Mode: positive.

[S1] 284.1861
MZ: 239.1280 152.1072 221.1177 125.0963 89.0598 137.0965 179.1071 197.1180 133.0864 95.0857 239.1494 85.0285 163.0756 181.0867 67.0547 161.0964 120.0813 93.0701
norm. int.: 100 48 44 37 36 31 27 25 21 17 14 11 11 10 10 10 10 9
label: [C13H19O4+ (loss of C2H7N)] [C9H14NO+] [C13H17O3+ (loss of C2H9NO)] [C8H13O+] - [C9H13O+] [C11H15O2+] [C11H17O3+ (loss of C4H9NO)] - [C7H11+] - [C4H5O2+] - [C10H13O3+] [C5H7+] - - [C7H9+]
Annotation: Best ion formula, uncertain: C15H26NO4+. (p = 0.78). Retention time: 2.6 min.

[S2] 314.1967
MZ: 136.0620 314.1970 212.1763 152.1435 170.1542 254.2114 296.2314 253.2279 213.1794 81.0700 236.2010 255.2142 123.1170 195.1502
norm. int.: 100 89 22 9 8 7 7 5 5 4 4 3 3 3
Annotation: Best ion formula, uncertain: C16H28NO5+. This scan alone may not settle the call. Retention time: 2.7 min.

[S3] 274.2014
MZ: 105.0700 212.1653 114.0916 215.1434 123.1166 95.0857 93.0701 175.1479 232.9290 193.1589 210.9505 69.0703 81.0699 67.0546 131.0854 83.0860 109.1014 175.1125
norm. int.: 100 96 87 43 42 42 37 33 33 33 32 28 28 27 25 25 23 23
label: [C8H9+] [C12H22NO2+ (loss of C2H6O2)] [C6H12NO+] - [C9H15+] [C7H11+] [C7H9+] [C13H19+ (loss of CH9NO4)] - [C13H21O+ (loss of CH7NO3)] - [C5H9+] [C6H9+] [C5H7+] [C10H11+] [C6H11+] [C8H13+] [C12H15O+ (loss of C2H13NO3)]
Annotation: Best ion formula, uncertain: C14H28NO4+. (p = 0.86). Retention time: 2.8 min.

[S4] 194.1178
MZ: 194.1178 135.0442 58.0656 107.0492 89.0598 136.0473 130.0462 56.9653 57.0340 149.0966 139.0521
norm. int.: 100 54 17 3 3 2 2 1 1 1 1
label: [C11H16NO2+ precursor] [C8H7O2+ (loss of C3H9N)] [C3H8N+] [C7H7O+ (loss of C4H9NO)] - - - - - - -
Annotation: C11H16NO2+; most likely C11H16NO2 as [M]+. No structure assigned. (p = 0.87). Retention time: 2.7 min.
Chance of each structure for C11H16NO2 [M]+: (4-carboxyphenyl)methyl-trimethylazanium, C[N+](C)(C)Cc1ccc(C(=O)O)cc1 (57%); (3-carboxyphenyl)methyl-trimethylazanium, C[N+](C)(C)Cc1cccc(C(=O)O)c1 (6%); something else (37%)

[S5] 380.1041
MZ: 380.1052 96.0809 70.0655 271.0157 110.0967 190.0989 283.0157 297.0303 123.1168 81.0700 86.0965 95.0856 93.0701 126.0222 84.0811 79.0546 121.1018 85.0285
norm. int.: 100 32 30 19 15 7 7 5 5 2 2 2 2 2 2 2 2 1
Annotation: By mass alone: 123.1168 C9H15+, 110.0967 C7H12N+, 96.0809 C6H10N+, 95.0856 C7H11+, 93.0701 C7H9+, 86.0965 C5H12N+, 84.0811 C5H10N+, 81.0700 C6H9+, 79.0546 C6H7+, 70.0655 C4H8N+. Often a marker: 70.0655 (proline immonium); isomers are possible. Retention time: 2.7 min.

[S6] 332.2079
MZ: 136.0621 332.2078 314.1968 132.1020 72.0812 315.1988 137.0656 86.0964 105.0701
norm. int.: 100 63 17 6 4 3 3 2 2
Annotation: Best ion formula, uncertain: C16H30NO6+. This scan alone may not settle the call. Much of the strong signal is not assigned to this ion. Retention time: 2.7 min.

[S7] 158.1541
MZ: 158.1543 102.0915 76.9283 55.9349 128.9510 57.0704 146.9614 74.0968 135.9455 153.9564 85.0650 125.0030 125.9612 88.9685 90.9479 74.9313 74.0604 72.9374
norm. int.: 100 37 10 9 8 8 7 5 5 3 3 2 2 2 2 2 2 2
label: [C9H20NO+ precursor] [C5H12NO+ (loss of C4H8)] - - - [C4H9+] - [C4H12N+ (loss of C5H8O)] - - [C5H9O+ (loss of C4H11N)] - - - - - [C3H8NO+ (loss of C6H12)] -
Annotation: C9H20NO+; most likely C9H19NO as [M+H]+. No structure assigned. (p = 0.85). Retention time: 2.8 min.
Chance of each structure for C9H19NO [M+H]+: 3-methyl-N-(2-methylpropyl)butanamide, CC(C)CNC(=O)CC(C)C (6%); N-(2-methylpropyl)pentanamide, CCCCC(=O)NCC(C)C (6%); N,N-dibutylformamide, CCCCN(C=O)CCCC (5%); something else (83%)

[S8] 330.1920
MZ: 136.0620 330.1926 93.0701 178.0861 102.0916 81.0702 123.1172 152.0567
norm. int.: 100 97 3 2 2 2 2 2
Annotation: Unknown. Retention time: 2.9 min.

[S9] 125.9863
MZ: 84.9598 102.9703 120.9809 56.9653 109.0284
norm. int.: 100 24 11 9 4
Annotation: Reads as calcium adduct ion (CaC3H4NO2+). (p = 0.65). Retention time: 2.5 min.

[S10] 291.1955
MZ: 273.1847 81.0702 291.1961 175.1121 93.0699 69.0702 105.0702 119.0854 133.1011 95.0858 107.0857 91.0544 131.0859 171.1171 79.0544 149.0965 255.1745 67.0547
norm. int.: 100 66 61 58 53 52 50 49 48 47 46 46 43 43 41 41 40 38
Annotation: Precursor loses H2O to 273.1847, 2 H2O to 255.1745. By mass alone: 171.1171 C13H15+, 149.0965 C10H13O+, 133.1011 C10H13+, 131.0859 C10H11+, 119.0854 C9H11+, 107.0857 C8H11+, 105.0702 C8H9+, 95.0858 C7H11+, 93.0699 C7H9+, 91.0544 C7H7+, 81.0702 C6H9+, 79.0544 C6H7+, 69.0702 C5H9+, 67.0547 C5H7+. Often a marker: 91.0544 (benzyl or tropylium); isomers are possible. Retention time: 2.8 min.

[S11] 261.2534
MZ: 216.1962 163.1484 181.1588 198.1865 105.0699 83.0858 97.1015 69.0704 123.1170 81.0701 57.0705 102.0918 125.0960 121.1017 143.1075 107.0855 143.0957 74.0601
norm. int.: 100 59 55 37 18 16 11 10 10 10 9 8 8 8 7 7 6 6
label: [C12H26NO2+ (loss of C2H7N)] - - [C12H24NO+ (loss of C2H9NO)] [C8H9+] [C6H11+] [C7H13+] [C5H9+] [C9H15+] [C6H9+] [C4H9+] [C5H12NO+] [C8H13O+] [C9H13+] [C8H15O2+] [C8H11+] - [C3H8NO+]
Annotation: Best ion formula, uncertain: C14H33N2O2+. (p = 0.53). Retention time: 2.8 min.

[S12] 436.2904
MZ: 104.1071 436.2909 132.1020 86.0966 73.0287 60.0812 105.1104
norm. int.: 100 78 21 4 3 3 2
label: [C5H14NO+] [C21H42NO8+ precursor] [C6H14NO2+] [C5H12N+] - - -
Annotation: Best ion formula, uncertain: C21H42NO8+. Another ion of the same compound would help confirm this. (p = 0.78). Retention time: 2.5 min.

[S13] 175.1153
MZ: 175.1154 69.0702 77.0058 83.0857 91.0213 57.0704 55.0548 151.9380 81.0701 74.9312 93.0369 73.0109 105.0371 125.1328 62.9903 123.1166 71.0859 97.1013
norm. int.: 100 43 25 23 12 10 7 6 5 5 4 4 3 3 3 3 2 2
label: [C9H19OS+ precursor] [C5H9+] [C2H5OS+ (loss of C7H14)] [C6H11+ (loss of C3H8OS)] [C3H7OS+ (loss of C6H12)] [C4H9+] [C4H7+] - [C6H9+ (loss of C3H10OS)] - [C3H9OS+ (loss of C6H10)] [C3H5S+] [C4H9OS+ (loss of C5H10)] [C9H17+ (loss of H2OS)] [CH3OS+] [C9H15+ (loss of H4OS)] [C5H11+] [C7H13+ (loss of C2H6OS)]
Annotation: C9H19OS+; most likely C9H18OS as [M+H]+. No structure assigned. (p = 0.78). Retention time: 2.5 min.

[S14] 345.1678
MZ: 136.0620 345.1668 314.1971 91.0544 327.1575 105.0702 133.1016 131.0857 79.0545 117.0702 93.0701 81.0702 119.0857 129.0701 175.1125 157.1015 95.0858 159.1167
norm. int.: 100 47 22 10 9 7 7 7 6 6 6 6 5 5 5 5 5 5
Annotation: Best ion formula, uncertain: C20H25O5+. This scan alone may not settle the call. Much of the strong signal is not assigned to this ion. Retention time: 2.8 min.

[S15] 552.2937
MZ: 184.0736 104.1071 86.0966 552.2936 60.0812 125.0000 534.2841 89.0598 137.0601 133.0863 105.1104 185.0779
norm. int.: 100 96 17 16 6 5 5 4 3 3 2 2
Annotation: Candidate ion formulas, none certain: C30H43NNaO7+ (score 0.57, explains 97%). Top candidate: [M+Na]+ of C30H43NO7. Under C30H43NNaO7+: main product ions: 534.2841 C30H41NNaO6+, 184.0736 C10H11NNaO+, 104.1071 C5H14NO+, 86.0966 C5H12N+, 60.0812 C3H10N+. Retention time: 2.8 min.

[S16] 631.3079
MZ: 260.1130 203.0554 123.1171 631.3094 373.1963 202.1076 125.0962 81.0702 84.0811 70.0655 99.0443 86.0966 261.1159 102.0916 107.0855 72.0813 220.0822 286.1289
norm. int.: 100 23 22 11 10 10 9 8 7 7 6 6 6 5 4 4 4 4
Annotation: By mass alone: 125.0962 C8H13O+, 123.1171 C9H15+, 99.0443 C5H7O2+, 86.0966 C5H12N+, 84.0811 C5H10N+, 81.0702 C6H9+, 70.0655 C4H8N+. Candidate ion formulas, none certain: C29H47N2O13+ (score 0.14, explains 100%). Retention time: 2.7 min.

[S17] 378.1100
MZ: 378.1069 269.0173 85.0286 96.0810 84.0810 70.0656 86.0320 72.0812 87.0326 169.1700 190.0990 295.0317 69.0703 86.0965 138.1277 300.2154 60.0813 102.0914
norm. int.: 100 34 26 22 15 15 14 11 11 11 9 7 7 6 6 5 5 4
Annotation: By mass alone: 169.1700 C10H21N2+, 138.1277 C9H16N+, 96.0810 C6H10N+, 86.0965 C5H12N+, 85.0286 C4H5O2+, 84.0810 C5H10N+, 72.0812 C4H10N+, 70.0656 C4H8N+, 69.0703 C5H9+, 60.0813 C3H10N+. Often a marker: 86.0965 (leucine or isoleucine immonium), 85.0286 (the acylcarnitine marker), 84.0810 (lysine or pipecolate immonium); isomers are possible. Retention time: 2.9 min.

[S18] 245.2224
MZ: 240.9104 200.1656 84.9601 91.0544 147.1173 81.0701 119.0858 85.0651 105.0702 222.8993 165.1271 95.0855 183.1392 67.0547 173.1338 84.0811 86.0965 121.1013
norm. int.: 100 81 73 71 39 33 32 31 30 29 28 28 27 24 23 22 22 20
label: - [C11H22NO2+ (loss of C2H7N)] - [C7H7+] - [C6H9+] [C9H11+] [C5H9O+] [C8H9+] - - [C7H11+] - [C5H7+] - [C5H10N+] [C5H12N+] [C9H13+]
Annotation: Best ion formula, uncertain: C13H29N2O2+. Another ion of the same compound would help confirm this. (p = 0.68). Retention time: 2.7 min.

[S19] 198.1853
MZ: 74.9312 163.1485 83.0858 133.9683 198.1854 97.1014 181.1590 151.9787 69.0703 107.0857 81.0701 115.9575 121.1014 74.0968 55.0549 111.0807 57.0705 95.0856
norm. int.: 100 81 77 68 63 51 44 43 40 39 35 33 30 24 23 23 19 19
label: - [C12H19+ (loss of H2O + NH3)] [C6H11+] - [C12H24NO+ precursor] [C7H13+] [C12H21O+ (loss of NH3)] - [C5H9+] [C8H11+ (loss of C4H13NO)] [C6H9+] - [C9H13+ (loss of C3H11NO)] [C4H12N+] [C4H7+] [C7H11O+ (loss of C5H13N)] [C4H9+] [C7H11+]
Annotation: Ion formula C12H24NO+; adduct and structure open. (p = 0.94). Retention time: 2.8 min.

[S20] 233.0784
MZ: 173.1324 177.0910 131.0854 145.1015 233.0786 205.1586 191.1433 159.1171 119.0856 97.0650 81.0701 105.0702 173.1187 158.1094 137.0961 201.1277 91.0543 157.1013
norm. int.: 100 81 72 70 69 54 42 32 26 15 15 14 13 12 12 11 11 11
label: - - [C10H11+] - [C11H14NaO4+ precursor] - - - [C9H11+] [C6H9O+] [C6H9+] [C8H9+] - - [C9H13O+ (loss of C2HNaO3)] - [C7H7+] -
Annotation: C11H14NaO4+; most likely C11H14O4 as [M+Na]+. No structure assigned. (p = 0.94). Retention time: 2.5 min.

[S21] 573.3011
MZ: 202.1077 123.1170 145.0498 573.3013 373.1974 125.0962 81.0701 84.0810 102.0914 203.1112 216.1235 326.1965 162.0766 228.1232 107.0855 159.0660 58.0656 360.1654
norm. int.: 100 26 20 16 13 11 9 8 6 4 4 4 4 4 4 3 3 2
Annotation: By mass alone: 125.0962 C8H13O+, 123.1170 C9H15+, 84.0810 C5H10N+, 81.0701 C6H9+. Candidate ion formulas, none certain: C27H45N2O11+ (score 0.34, explains 96%). Retention time: 2.6 min.

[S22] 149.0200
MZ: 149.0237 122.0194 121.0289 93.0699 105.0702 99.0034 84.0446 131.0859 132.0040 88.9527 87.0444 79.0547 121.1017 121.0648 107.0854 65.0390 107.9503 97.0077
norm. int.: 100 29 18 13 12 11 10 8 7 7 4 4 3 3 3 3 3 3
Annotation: Likely inorganic or metal-containing ion. This scan alone may not settle the call. (p = 0.78). Retention time: 2.7 min.

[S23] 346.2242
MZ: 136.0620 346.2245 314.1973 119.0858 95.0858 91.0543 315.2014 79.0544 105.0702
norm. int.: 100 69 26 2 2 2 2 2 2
label: [C5H6N5+] [C18H28N5O2+ precursor] [C17H24N5O+ (loss of CH4O)] - - - - - -
Annotation: Best ion formula, uncertain: C18H28N5O2+. (p = 0.51). Retention time: 2.8 min.
Chance of each structure for C18H27N5O2 [M+H]+: N#Cc1cnc(NC2CCC(O)CC2)nc1NC1CCCCC(O)C1 (16%); COC1CCC(Nc2ncc(C#N)c(NC3CCCC(O)C3)n2)CC1 (6%); COC1CCC(Nc2ncc(C#N)c(NC3CCCC3CO)n2)CC1 (4%); something else (74%)

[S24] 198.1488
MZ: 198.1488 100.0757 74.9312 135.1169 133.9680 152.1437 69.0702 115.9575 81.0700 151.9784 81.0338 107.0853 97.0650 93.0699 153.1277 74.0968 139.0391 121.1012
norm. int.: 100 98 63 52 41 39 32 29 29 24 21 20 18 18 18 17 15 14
label: [C11H20NO2+ precursor] [C5H10NO+ (loss of C6H10O)] - [C10H15+ (loss of CH5NO2)] - [C10H18N+ (loss of CH2O2)] [C5H9+] - [C6H9+] - [C5H5O+] [C8H11+ (loss of C3H9NO2)] [C6H9O+] [C7H9+] [C10H17O+ (loss of CH3NO)] [C4H12N+] - [C9H13+ (loss of C2H7NO2)]
Annotation: Ion formula C11H20NO2+; adduct and structure open. This scan alone may not settle the call. (p = 0.93). Retention time: 2.5 min.

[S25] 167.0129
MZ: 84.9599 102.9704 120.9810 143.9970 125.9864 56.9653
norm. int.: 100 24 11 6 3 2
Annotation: Likely inorganic or metal-containing ion. (p = 0.80). Retention time: 2.9 min.

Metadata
Source given for the study: environmental samples
Acquired on: Q Exactive
Study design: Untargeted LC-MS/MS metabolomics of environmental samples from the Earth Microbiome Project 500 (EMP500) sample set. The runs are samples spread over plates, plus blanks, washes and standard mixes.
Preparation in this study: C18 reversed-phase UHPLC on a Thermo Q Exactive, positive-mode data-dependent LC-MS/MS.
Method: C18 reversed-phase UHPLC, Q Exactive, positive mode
Study: EMP 500 Metabolomics
Tags: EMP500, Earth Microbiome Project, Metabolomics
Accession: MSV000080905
